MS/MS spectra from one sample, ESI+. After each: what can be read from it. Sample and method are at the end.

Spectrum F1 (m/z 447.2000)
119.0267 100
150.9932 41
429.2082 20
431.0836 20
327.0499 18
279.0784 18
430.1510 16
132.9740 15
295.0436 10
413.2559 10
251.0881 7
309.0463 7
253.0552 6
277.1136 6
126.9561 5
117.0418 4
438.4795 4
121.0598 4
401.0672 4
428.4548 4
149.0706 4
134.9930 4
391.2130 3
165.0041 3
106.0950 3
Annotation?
Composition C24H31O8+; not identified further. A better scan would help confirm this. Much of the strong signal is not assigned to this ion. RT 524 s.

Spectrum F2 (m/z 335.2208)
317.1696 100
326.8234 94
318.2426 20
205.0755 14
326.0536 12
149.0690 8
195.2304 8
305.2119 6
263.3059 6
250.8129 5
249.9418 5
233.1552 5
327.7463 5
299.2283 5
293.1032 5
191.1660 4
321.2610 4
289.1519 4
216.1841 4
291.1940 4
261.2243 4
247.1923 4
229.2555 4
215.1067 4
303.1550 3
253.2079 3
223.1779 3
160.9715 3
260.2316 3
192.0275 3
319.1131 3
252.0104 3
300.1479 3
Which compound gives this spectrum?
Tentative composition C20H31O4+. Much of the strong signal is not assigned to this ion. RT 240 s.

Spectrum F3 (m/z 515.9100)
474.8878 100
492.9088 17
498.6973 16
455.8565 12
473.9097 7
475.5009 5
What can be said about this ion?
Reads as inorganic or metal-containing ion. (p = 0.65). RT 317 s.

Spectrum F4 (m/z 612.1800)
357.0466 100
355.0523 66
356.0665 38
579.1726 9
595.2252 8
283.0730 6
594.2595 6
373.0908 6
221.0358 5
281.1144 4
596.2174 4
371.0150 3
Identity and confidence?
Reads as siloxane background ion. A better scan would help confirm this. (p = 0.82). RT 217 s.

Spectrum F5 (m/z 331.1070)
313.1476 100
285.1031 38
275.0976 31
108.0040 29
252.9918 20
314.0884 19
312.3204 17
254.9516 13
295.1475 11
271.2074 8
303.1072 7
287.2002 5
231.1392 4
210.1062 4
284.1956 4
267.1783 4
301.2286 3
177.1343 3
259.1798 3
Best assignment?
Tentative composition C20H15N2O3+. A better scan would help confirm this. Much of the strong signal is not assigned to this ion. RT 482 s.

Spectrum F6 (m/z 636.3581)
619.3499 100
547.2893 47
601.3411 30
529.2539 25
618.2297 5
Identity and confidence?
Composition C30H54NO13+; not identified further. A better scan would help confirm this. Much of the strong signal is not assigned to this ion. RT 523 s.

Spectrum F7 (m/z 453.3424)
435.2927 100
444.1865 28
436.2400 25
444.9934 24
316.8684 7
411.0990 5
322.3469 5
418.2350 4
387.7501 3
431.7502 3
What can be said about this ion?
Composition C24H45N4O4+; not identified further. A better scan would help confirm this. Much of the strong signal is not assigned to this ion. RT 301 s.

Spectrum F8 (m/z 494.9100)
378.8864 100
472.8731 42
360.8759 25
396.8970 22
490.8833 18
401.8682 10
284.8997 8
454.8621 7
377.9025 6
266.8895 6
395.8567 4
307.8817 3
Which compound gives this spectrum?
Reads as inorganic or metal-containing ion. (p = 0.80). RT 314 s.

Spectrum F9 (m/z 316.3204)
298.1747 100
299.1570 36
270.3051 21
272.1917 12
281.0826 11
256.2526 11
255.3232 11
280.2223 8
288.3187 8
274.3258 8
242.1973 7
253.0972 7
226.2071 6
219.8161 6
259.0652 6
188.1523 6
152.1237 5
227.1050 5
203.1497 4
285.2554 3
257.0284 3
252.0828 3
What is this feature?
Tentative composition C19H42NO2+. Much of the strong signal is not assigned to this ion. RT 43 s.

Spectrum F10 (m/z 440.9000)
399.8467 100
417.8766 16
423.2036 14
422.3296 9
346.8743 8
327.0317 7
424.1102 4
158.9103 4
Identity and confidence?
Reads as inorganic or metal-containing ion. A better scan would help confirm this. (p = 0.78). RT 354 s.

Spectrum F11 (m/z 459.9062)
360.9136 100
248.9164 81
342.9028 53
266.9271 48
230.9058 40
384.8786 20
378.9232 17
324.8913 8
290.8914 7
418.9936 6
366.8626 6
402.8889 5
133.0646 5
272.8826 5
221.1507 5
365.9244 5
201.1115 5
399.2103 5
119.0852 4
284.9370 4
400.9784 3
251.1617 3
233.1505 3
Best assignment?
Reads as inorganic or metal-containing ion. (p = 0.80). RT 406 s.

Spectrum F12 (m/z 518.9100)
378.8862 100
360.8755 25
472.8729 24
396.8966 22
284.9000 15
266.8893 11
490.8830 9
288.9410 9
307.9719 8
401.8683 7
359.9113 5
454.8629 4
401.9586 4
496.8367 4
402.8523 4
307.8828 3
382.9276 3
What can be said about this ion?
Reads as inorganic or metal-containing ion. (p = 0.80). RT 315 s.

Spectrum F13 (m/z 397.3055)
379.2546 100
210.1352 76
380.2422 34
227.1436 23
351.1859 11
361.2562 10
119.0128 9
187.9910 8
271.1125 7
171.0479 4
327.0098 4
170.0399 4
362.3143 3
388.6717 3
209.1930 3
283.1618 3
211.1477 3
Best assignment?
Composition C22H41N2O4+; not identified further. A better scan would help confirm this. Much of the strong signal is not assigned to this ion. RT 468 s.

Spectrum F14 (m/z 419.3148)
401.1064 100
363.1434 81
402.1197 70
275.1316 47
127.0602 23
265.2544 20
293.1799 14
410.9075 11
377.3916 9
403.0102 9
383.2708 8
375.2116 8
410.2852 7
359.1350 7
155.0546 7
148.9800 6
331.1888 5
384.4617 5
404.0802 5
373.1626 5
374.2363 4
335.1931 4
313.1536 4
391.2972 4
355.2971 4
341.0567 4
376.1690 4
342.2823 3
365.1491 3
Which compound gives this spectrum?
Tentative composition C26H43O4+. Much of the strong signal is not assigned to this ion. RT 98 s.

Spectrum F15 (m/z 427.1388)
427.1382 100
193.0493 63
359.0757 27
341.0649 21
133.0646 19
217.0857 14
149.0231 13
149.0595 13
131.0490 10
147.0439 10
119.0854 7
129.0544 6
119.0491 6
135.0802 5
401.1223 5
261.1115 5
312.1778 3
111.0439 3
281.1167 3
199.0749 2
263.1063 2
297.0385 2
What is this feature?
Tentative composition C23H23O8+. (p = 0.80). RT 443 s.
Fragment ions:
m/z 111.0439 C6H7O2+
m/z 119.0491 C8H7O+
m/z 119.0854 C9H11+
m/z 129.0544 C6H9O3+
m/z 131.0490 C9H7O+
m/z 133.0646 C9H9O+
m/z 135.0802 C9H11O+
m/z 147.0439 C9H7O2+
m/z 149.0231 C8H5O3+
m/z 149.0595 C9H9O2+
m/z 193.0493 C10H9O4+
m/z 217.0857 C13H13O3+
m/z 261.1115 C15H17O4+ (loss of C8H6O4)
m/z 281.1167 C18H17O3+ (loss of C5H6O5)
m/z 341.0649 C18H13O7+ (loss of C5H10O)
m/z 359.0757 C18H15O8+ (loss of C5H8)
m/z 401.1223 C21H21O8+ (loss of C2H2)
m/z 427.1382 C23H23O8+ (precursor)

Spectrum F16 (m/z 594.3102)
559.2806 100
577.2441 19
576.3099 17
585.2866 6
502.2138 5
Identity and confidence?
Composition C27H48NO13+; not identified further. A better scan would help confirm this. RT 509 s.

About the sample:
Source: Homo sapiens
Instrument: LTQ Orbitrap Velos
Preparation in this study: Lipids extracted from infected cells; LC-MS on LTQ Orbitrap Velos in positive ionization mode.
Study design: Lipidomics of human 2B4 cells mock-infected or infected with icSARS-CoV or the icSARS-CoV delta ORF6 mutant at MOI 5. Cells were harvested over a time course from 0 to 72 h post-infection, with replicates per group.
Dose: MOI 5
Material: cells
Method: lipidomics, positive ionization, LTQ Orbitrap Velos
Time: 0 h post-infection
Strain: 2B4
Treatment: mock infection
Data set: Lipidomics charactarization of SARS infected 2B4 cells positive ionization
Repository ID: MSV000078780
